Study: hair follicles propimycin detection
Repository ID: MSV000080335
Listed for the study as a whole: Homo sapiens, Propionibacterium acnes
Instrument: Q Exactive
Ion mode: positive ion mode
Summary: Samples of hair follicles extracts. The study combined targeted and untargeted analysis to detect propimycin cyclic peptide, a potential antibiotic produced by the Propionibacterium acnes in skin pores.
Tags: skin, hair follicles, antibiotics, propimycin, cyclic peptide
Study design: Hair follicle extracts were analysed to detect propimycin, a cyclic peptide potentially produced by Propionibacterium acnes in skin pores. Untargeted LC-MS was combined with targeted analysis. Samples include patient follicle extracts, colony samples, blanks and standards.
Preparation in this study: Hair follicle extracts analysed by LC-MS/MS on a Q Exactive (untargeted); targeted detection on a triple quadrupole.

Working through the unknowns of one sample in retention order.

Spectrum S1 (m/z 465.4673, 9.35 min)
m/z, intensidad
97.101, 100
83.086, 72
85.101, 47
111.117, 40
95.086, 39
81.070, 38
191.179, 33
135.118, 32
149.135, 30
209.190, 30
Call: Fragments with one fitting formula: 111.117 C8H15+, 97.101 C7H13+, 95.086 C7H11+, 85.101 C6H13+, 83.086 C6H11+. Candidate ion formulas, none certain: C31H61O2+, score 0.34. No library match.

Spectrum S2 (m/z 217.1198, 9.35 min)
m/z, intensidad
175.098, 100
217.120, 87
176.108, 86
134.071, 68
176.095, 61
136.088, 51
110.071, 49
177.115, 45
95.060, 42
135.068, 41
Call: Fragment formulas: 175.098 C9H11N4+, 134.071 C7H8N3+, 110.071 C5H8N3+, 95.060 C5H7N2+. Best ion formula, uncertain: C10H13N6+.

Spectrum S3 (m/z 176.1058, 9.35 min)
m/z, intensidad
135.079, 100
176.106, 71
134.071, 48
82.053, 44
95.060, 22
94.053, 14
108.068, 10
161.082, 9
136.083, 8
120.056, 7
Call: Formula: undetermined. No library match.

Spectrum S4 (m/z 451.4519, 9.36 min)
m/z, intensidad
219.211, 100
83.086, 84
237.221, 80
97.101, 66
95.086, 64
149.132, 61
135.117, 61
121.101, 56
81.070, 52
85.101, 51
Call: Best ion formula, uncertain: C30H59O2+.

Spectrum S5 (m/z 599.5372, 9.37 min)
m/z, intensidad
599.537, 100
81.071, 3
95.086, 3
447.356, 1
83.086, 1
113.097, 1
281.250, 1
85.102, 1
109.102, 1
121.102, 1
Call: Best ion formula, uncertain: C38H72NaO3+. Another ion of the same compound would help confirm this.

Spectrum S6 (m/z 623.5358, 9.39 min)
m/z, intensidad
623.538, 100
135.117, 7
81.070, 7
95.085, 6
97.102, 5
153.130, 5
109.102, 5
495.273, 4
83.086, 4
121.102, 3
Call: Fragments with one fitting formula: 97.102 C7H13+, 95.085 C7H11+, 83.086 C6H11+, 81.070 C6H9+. Candidate ion formulas, none certain: C37H71N2O5+, score 0.25. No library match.

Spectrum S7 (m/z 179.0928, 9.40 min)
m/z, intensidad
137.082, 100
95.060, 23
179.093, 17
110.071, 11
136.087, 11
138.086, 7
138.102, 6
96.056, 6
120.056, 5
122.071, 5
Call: Mass differences fit C2H2O to 137.082, HNCO to 136.087. C8H11N4O+; most likely C8H10N4O as [M+H]+. No structure assigned.

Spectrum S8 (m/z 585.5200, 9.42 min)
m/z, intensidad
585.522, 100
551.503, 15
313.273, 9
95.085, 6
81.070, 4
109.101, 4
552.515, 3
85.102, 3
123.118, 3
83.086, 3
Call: Best ion formula, uncertain: C34H69N2O5+. Another ion of the same compound would help confirm this.

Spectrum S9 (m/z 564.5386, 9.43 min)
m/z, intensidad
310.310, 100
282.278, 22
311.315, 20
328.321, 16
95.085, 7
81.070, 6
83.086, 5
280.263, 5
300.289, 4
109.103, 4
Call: Fragments with one fitting formula: 95.085 C7H11+, 83.086 C6H11+, 81.070 C6H9+. Candidate ion formulas, none certain: C36H70NO3+, score 0.21. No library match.

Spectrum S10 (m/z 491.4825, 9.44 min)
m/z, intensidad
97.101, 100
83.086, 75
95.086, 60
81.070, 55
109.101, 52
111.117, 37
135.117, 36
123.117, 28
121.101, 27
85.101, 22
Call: Fragments with one fitting formula: 109.101 C8H13+, 97.101 C7H13+, 95.086 C7H11+, 83.086 C6H11+, 81.070 C6H9+. Candidate ion formulas, none certain: C33H63O2+, score 0.53. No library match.

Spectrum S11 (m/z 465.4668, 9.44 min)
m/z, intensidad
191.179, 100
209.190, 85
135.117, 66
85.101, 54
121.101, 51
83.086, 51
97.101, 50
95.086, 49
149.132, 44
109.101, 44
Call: Fragments with one fitting formula: 149.132 C11H17+, 97.101 C7H13+, 95.086 C7H11+, 85.101 C6H13+, 83.086 C6H11+. Candidate ion formulas, none certain: C31H61O2+, score 0.75. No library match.

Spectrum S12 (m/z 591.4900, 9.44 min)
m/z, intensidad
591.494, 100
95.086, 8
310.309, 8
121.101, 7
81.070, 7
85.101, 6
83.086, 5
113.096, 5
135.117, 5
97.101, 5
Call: Fragments with one fitting formula: 97.101 C7H13+, 95.086 C7H11+, 85.101 C6H13+, 83.086 C6H11+, 81.070 C6H9+. Candidate ion formulas, none certain: C39H63N2O2+, score 0.17. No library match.

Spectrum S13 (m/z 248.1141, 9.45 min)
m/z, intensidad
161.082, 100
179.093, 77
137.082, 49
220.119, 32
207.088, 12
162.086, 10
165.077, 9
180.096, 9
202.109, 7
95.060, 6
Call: Mass differences fit CO to 220.119. Main product ions: 220.119 C10H14N5O+, 207.088 C9H11N4O2+, 179.093 C8H11N4O+, 165.077 C7H9N4O+, 161.082 C8H9N4+, 137.082 C6H9N4+. Best ion formula, uncertain: C11H14N5O2+.

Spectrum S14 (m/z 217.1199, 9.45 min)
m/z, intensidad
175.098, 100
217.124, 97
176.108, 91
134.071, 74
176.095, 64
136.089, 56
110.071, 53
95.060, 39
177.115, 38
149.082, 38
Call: Fragments with one fitting formula: 95.060 C5H7N2+. Formula: undetermined. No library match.

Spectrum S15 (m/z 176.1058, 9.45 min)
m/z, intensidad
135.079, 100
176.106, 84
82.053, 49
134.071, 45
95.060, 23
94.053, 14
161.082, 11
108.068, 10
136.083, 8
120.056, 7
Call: Formula: undetermined. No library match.

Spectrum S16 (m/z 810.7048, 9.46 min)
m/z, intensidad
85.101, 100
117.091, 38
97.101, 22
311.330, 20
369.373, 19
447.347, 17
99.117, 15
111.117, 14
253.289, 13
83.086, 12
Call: Assigned ions: 117.091 C6H13O2+, 85.101 C6H13+. C45H96NO10+; most likely C45H92O10 as [M+NH4]+. No structure assigned.
Ranked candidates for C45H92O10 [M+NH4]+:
  0.15 CCCCCCCCCCCCCCCCCCOCC(C)OCC(C)OCC(C)OCC(C)OCC(C)OCC(C)OCC(C)OCC(C)OCC(C)O (in silico)
  0.08 CCCCCCCCCCCCCCCCCCOC(C)COC(C)COC(C)COC(C)COC(C)COC(C)COC(C)COC(C)COC(C)CO
  0.77 other

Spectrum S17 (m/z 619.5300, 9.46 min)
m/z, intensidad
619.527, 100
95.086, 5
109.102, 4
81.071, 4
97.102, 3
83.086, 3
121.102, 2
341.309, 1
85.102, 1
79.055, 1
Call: Best ion formula, uncertain: C39H71O5+.

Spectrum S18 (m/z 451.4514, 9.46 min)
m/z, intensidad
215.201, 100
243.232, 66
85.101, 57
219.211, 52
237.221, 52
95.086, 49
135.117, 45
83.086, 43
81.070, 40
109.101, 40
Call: Best ion formula, uncertain: C30H59O2+.

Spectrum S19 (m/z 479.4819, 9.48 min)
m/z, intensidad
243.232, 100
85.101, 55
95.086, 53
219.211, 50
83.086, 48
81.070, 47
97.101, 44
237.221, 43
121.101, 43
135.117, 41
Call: C32H63O2+; most likely C32H62O2 as [M+H]+. No structure assigned.
Ranked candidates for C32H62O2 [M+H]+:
  0.30 1-O-hexadecyl (9Z)-hexadecenoate, CCCCCCC=CCCCCCCCC(=O)OCCCCCCCCCCCCCCCC
  0.05 13-methylpentadecyl (Z)-hexadec-9-enoate, CCCCCCC=CCCCCCCCC(=O)OCCCCCCCCCCCCC(C)CC
  0.65 other

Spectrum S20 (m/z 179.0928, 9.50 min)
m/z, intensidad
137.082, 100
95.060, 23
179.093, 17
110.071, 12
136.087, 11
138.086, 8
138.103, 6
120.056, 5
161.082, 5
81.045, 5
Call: Mass differences fit C2H2O to 137.082, HNCO to 136.087. Assigned ions: 137.082 C6H9N4+, 136.087 C7H10N3+, 110.071 C5H8N3+, 95.060 C5H7N2+. C8H11N4O+; most likely C8H10N4O as [M+H]+. No structure assigned.

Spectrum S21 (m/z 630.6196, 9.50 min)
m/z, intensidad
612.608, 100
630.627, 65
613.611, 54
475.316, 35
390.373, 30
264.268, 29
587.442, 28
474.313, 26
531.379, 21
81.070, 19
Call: Mass differences fit H2O to 612.608. Fragments with one fitting formula: 81.070 C6H9+. Formula: undetermined. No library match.

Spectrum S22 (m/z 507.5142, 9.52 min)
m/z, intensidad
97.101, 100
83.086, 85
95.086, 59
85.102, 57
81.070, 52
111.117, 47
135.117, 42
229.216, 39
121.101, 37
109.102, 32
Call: Fragments: 97.101 C7H13+, 95.086 C7H11+, 83.086 C6H11+. C34H67O2+; most likely C34H66O2 as [M+H]+. No structure assigned.
Ranked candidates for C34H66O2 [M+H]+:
  0.13 CCCCCCCCC=CCCCCCC(=O)OCCCCCCCCCCCCCCCCCC (in silico)
  0.87 other

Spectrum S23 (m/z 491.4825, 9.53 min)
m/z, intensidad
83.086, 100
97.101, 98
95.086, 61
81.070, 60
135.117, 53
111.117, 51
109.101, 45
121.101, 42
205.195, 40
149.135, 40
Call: Fragments with one fitting formula: 111.117 C8H15+, 97.101 C7H13+, 95.086 C7H11+, 83.086 C6H11+, 81.070 C6H9+. Candidate ion formulas, none certain: C33H63O2+, score 0.52. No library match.

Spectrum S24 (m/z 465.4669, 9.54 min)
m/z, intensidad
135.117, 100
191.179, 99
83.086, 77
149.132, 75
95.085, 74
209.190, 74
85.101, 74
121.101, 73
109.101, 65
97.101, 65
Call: Fragments with one fitting formula: 149.132 C11H17+, 109.101 C8H13+, 95.085 C7H11+, 85.101 C6H13+, 83.086 C6H11+. Candidate ion formulas, none certain: C31H61O2+, score 0.76. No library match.

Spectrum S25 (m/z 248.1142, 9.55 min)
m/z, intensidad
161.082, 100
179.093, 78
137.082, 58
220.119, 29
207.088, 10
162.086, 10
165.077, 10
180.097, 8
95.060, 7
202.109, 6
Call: Mass differences fit CO to 220.119. Best ion formula, uncertain: C11H14N5O2+.

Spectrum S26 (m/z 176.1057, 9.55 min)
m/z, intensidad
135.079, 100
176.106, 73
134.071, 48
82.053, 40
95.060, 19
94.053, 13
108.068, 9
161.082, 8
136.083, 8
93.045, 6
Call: Best ion formula, uncertain: C11H14NO+. This spectrum alone may not be enough to confirm it.

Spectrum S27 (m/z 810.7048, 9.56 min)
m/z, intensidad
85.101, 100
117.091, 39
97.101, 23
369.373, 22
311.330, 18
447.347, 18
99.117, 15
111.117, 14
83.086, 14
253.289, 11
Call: Peaks explained: 369.373 C24H49O2+, 311.330 C21H43O+, 117.091 C6H13O2+, 99.117 C7H15+, 97.101 C7H13+, 85.101 C6H13+. C45H96NO10+; most likely C45H92O10 as [M+NH4]+. No structure assigned.
Ranked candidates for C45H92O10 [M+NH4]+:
  0.15 CCCCCCCCCCCCCCCCCCOCC(C)OCC(C)OCC(C)OCC(C)OCC(C)OCC(C)OCC(C)OCC(C)OCC(C)O (in silico)
  0.08 CCCCCCCCCCCCCCCCCCOC(C)COC(C)COC(C)COC(C)COC(C)COC(C)COC(C)COC(C)COC(C)CO
  0.77 other

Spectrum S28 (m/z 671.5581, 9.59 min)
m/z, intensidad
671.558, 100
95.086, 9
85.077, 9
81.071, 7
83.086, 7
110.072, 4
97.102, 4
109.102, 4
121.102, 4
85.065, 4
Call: Fragments with one fitting formula: 97.102 C7H13+, 95.086 C7H11+, 85.077 C4H9N2+, 83.086 C6H11+, 81.071 C6H9+. Candidate ion formulas, none certain: C38H75N2O7+, score 0.20. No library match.

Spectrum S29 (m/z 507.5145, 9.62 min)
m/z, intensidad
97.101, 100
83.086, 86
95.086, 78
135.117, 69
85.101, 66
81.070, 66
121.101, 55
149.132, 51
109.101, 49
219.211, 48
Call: C34H67O2+; most likely C34H66O2 as [M+H]+. No structure assigned.
Ranked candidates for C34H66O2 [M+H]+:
  0.13 CCCCCCCCC=CCCCCCC(=O)OCCCCCCCCCCCCCCCCCC (in silico)
  0.87 other

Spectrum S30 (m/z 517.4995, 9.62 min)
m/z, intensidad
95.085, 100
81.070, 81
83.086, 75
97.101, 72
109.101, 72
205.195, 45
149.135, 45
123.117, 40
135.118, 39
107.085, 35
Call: Fragments with one fitting formula: 109.101 C8H13+, 97.101 C7H13+, 95.085 C7H11+, 83.086 C6H11+, 81.070 C6H9+. Candidate ion formulas, none certain: C35H65O2+, score 0.38. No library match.

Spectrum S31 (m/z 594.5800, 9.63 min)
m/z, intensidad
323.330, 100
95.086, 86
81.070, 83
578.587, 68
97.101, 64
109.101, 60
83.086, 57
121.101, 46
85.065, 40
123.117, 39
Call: Best ion formula, uncertain: C38H76NO3+. A better scan would help confirm this.

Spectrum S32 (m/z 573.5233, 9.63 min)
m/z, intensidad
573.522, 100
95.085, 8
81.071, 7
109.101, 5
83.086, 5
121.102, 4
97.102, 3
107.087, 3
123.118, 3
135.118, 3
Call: Candidate ion formulas, none certain: C38H69O3+, score 0.68. Top candidate: [M+H]+ of C38H68O3. If C38H69O3+: assigned ions: 95.085 C7H11+, 81.071 C6H9+. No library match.

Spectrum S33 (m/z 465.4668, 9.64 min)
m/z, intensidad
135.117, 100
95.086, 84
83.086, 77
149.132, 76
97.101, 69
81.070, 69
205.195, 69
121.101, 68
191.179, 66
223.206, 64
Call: Candidate ion formulas, none certain: C31H61O2+, score 0.76. If C31H61O2+: main product ions: 205.195 C15H25+, 149.132 C11H17+, 97.101 C7H13+, 95.086 C7H11+, 83.086 C6H11+, 81.070 C6H9+. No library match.

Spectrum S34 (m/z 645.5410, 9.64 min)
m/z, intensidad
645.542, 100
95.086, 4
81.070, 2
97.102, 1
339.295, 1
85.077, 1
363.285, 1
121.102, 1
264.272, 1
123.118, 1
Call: Best ion formula, uncertain: C39H74NaO5+.
